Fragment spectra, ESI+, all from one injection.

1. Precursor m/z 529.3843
strong (>30%): 140.143 [C9H18N+] 342.264 [C19H36NO4+] 482.384 529.385 [C28H53N2O7+ precursor]
medium (5-30%): 83.086 [C6H11+] 123.117 [C9H15+] 141.146 343.267 483.387
weak (<5%): 81.070 124.119 133.087 156.135 199.154 212.169 254.212 465.366 484.364 [C27H50NO6+ loss of CH3NO] 485.372 527.104
What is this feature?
Best ion formula, uncertain: C28H53N2O7+. Retention time: 319 s.

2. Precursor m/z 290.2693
strong (>30%): 242.248 [C15H32NO+ loss of CH4O2] 290.269 [C16H36NO3+ precursor]
medium (5-30%): 88.076 [C4H10NO+] 118.087 [C5H12NO2+] 243.252 272.260
weak (<5%): 122.082 244.249
What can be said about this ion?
Best ion formula, uncertain: C16H36NO3+. Retention time: 320 s.
Candidates for C16H36NO3 [M]+, with the chance of each: dodecyl-hydroxy-bis(2-hydroxyethyl)azanium, CCCCCCCCCCCC[N+](O)(CCO)CCO, p=43% | not listed, p=57%

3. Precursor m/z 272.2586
strong (>30%): 254.247 [C16H32NO+ loss of H2O]
medium (5-30%): 100.076 [C5H10NO+] 240.094 255.251 256.260 272.259 [C16H34NO2+ precursor]
weak (<5%): 81.071 88.075 [C4H10NO+] 178.017 196.024 208.088
Best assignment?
Best ion formula, uncertain: C16H34NO2+. A better scan would help confirm this. Retention time: 324 s.

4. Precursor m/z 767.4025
strong (>30%): 448.223 [C26H30N3O4+] 602.359 603.362 767.400 [C44H55N4O8+ precursor]
medium (5-30%): 137.132 [C10H17+] 148.039 [C8H6NO2+] 149.023 [C8H5O3+] 154.160 [C10H20N+] 166.050 [C8H8NO3+] 284.165 301.192 [C18H25N2O2+] 302.177 [C21H22N2+•] 449.210 [C31H29O3+] 450.225 466.234 [C26H32N3O5+] 467.240 478.232 [C27H32N3O5+] 584.350 585.348 [C40H45N2O2+] 604.366
weak (<5%): 138.135 177.066 [C9H9N2O2+] 283.182 300.208 303.178 430.214 437.315 [C28H41N2O2+] 601.371
What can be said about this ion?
Likely formula C44H54N4O8 ([M+H]+, ion C44H55N4O8+). Retention time: 339 s.

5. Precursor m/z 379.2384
strong (>30%): 105.034 [C7H5O+]
medium (5-30%): 95.086 [C7H11+] 106.037 122.059 [C7H8NO+] 134.061 [C8H8NO+] 137.132 [C10H17+] 154.159 [C10H20N+] 258.186 [C17H24NO+] 379.238 [C24H31N2O2+ precursor]
weak (<5%): 77.039 79.054 81.070 [C6H9+] 109.103 123.063 138.136 155.163 257.202 259.188
Identity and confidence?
[M+H]+ of C24H30N2O2; best candidate, uncertain: N-[(5-benzamido-1,3,3-trimethylcyclohexyl)methyl]benzamide, CC1(C)CC(NC(=O)c2ccccc2)CC(C)(CNC(=O)c2ccccc2)C1. Likely class: Benzene and substituted derivatives. Retention time: 340 s.
Candidates for C24H30N2O2 [M+H]+, with the chance of each: N-[(5-benzamido-1,3,3-trimethylcyclohexyl)methyl]benzamide, CC1(C)CC(NC(=O)c2ccccc2)CC(C)(CNC(=O)c2ccccc2)C1, p=65% | N-[4-(2-benzamidopropan-2-yl)-1-methylcyclohexyl]benzamide, CC1(NC(=O)c2ccccc2)CCC(C(C)(C)NC(=O)c2ccccc2)CC1, p=4% | not listed, p=31%

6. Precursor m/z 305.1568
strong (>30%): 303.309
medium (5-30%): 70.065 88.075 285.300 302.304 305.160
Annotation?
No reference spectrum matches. Formula: undetermined. Small ions: 88.075 C4H10NO+, 70.065 C4H8N+. Retention time: 352 s.

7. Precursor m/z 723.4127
strong (>30%): 137.133 [C10H17+] 154.159 [C10H20N+] 723.411 [C43H55N4O6+ precursor]
medium (5-30%): 105.034 [C7H5O+] 122.060 [C7H8NO+] 148.040 [C8H6NO2+] 149.024 [C8H5O3+] 166.050 [C8H8NO3+] 258.185 [C17H24NO+] 259.188 284.163 [C18H22NO2+] 300.209 [C20H28O2+•] 301.193 302.176 [C21H22N2+•] 404.234 [C27H32O3+•] 405.218 [C25H29N2O3+] 406.221 422.240 [C22H34N2O6+•] 448.223 [C26H30N3O4+] 449.215 454.344 [C30H46O3+•] 466.238 [C31H32NO3+] 467.236 558.372 [C40H48NO+] 601.379 [C41H49N2O2+] 602.359 603.362
weak (<5%): 559.378
What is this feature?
Likely formula C43H54N4O6 ([M+H]+, ion C43H55N4O6+). Retention time: 361 s.

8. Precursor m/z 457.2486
strong (>30%): 457.249 [C29H33N2O3+ precursor]
medium (5-30%): 413.187 [C26H25N2O3+ loss of C3H8] 414.191
weak (<5%): 140.068 427.197
Identity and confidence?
Composition C29H33N2O3+; not identified further. Likely class: Benzopyrans. Retention time: 366 s.
Candidates, with the chance of each: CCN(CC)c1ccc2c(-c3ccccc3C(=O)OC)c3ccc(=[N+](CC)CC)cc-3oc2c1 as [M]+, p=26% | CCN(CC)c1ccc2c(c1)Oc1cc(N(CC)CC)ccc1C21OC(=O)c2cc(C)ccc21 as [M+H]+, p=4% | not listed, p=70%

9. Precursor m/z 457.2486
strong (>30%): 457.248 [C29H33N2O3+ precursor]
medium (5-30%): 413.186 [C26H25N2O3+ loss of C3H8]
weak (<5%): 414.188
Best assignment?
Composition C29H33N2O3+; not identified further. Likely class: Benzopyrans. Retention time: 368 s.
Candidates, with the chance of each: CCN(CC)c1ccc2c(-c3ccccc3C(=O)OC)c3ccc(=[N+](CC)CC)cc-3oc2c1 as [M]+, p=17% | CCN(CC)c1ccc2c(c1)Oc1cc(N(CC)CC)ccc1C21OC(=O)c2cc(C)ccc21 as [M+H]+, p=10% | CCN(CC)c1ccc2c(c1)Oc1cc(C)c(N(CC)CC)cc1C21OC(=O)c2ccccc21 as [M+H]+, p=5% | not listed, p=68%

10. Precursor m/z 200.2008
strong (>30%): 200.201 [C12H26NO+ precursor]
medium (5-30%): 74.060 [C3H8NO+] 88.076 [C4H10NO+] 102.093 130.123 [C7H16NO+ loss of C5H10]
weak (<5%): 71.050 [C4H7O+] 71.088 116.106
Best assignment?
Likely formula C12H25NO ([M+H]+, ion C12H26NO+). A better scan would help confirm this. Retention time: 374 s.
Candidates for C12H25NO [M+H]+, with the chance of each: Dodecanamide, CCCCCCCCCCCC(N)=O, p=37% | not listed, p=63%

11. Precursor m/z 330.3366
strong (>30%): 330.336 [C20H44NO2+ precursor]
medium (5-30%): 106.086 [C4H12NO2+] 312.328 313.327
weak (<5%): 88.076 [C4H10NO+]
Identity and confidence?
Composition C20H44NO2+; not identified further. Retention time: 389 s.
Candidates, with the chance of each: eicosanoate, CCCCCCCCCCCCCCCCCCCC(=O)O as [M+NH4]+, p=30% | 2-[hexadecyl(2-hydroxyethyl)amino]ethanol, CCCCCCCCCCCCCCCCN(CCO)CCO as [M+H]+, p=4% | not listed, p=66%

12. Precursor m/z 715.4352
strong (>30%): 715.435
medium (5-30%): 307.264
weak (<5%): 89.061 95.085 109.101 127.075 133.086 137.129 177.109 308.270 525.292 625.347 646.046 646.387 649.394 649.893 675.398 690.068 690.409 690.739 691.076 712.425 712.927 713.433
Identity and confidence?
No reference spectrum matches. Formula: undetermined. Small ions: 127.075 C7H11O2+, 109.101 C8H13+, 95.085 C7H11+. Retention time: 391 s.

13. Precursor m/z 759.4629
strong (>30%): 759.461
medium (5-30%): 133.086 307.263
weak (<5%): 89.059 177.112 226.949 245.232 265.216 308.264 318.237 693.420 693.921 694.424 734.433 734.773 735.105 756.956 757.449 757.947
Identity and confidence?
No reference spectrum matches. Formula: undetermined. Small ions: 133.086 C6H13O3+, 89.059 C4H9O2+. Retention time: 393 s.

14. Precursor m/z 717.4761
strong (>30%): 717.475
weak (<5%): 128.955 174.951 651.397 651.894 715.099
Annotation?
Best ion formula, uncertain: C44H66N2O4P+. A better scan would help confirm this. Retention time: 411 s.

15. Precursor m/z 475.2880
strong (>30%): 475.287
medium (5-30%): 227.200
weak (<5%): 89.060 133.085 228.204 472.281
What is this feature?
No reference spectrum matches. Tentative formulas, best first: C28H43O4S+ (71% of fragment height). Top candidate: [M+H]+ of C28H42O4S. Retention time: 414 s.

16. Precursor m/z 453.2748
strong (>30%): 227.200 [C14H27O2+] 453.274 [C27H37N2O4+ precursor]
medium (5-30%): 228.204
weak (<5%): 89.059 133.086 174.072 196.085 240.112 277.093 450.266 450.766
What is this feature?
[M+H]+ of C27H36N2O4; best candidate, uncertain: Repaglinide, CCOc1cc(CC(=O)NC(CC(C)C)c2ccccc2N2CCCCC2)ccc1C(=O)O. A better scan would help confirm this. Retention time: 414 s.
Candidates for C27H36N2O4 [M+H]+, with the chance of each: Repaglinide, CCOc1cc(CC(=O)NC(CC(C)C)c2ccccc2N2CCCCC2)ccc1C(=O)O, p=56% | not listed, p=44%

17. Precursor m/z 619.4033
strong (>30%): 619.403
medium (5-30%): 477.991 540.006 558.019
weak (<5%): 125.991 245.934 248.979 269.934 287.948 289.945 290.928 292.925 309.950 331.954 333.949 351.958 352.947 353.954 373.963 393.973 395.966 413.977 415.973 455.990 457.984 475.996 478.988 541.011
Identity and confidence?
Best ion formula, uncertain: C30H60NaO11+. Retention time: 419 s.

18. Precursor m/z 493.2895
strong (>30%): 251.065 [C7H17NaO6P+] 363.191 [C15H33NaO6P+] 493.291 [C22H47NaO8P+ precursor]
medium (5-30%): 120.967 171.098 [C7H16NaO3+] 252.068 265.083 364.190 381.162
weak (<5%): 134.982 137.133 382.172
Best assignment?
Likely formula C22H47O8P ([M+Na]+, ion C22H47NaO8P+). Retention time: 422 s.

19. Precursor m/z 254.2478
strong (>30%): 69.071 79.055 81.070 [C6H9+] 83.086 [C6H11+] 93.070 [C7H9+] 95.086 [C7H11+] 97.066 97.101 [C7H13+] 100.077 107.086 [C8H11+] 109.102 [C8H13+] 111.080 [C7H11O+] 114.092 [C6H12NO+] 121.102 [C9H13+] 135.116 [C10H15+] 149.132 212.237 [C14H30N+ loss of C2H2O] 254.249 [C16H32NO+ precursor]
medium (5-30%): 86.061 [C4H8NO+] 91.055 [C7H7+] 111.117 [C8H15+] 125.096 [C8H13O+] 128.108 139.111 [C9H15O+] 163.147 219.211 [C16H27+ loss of H2O + NH3] 236.237 [C16H30N+ loss of H2O] 237.222 [C16H29O+ loss of NH3]
Identity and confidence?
Likely formula C16H31NO ([M+H]+, ion C16H32NO+). Likely class: Fatty Acyls. Retention time: 434 s.

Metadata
Source given for the study: Marine Sediment
Mass spectrometer: impact
Material: marine reef sediment
Method: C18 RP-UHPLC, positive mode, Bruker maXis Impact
Extract: 50% methanol
Dataset: SEED Sediment Samples Dec 2018
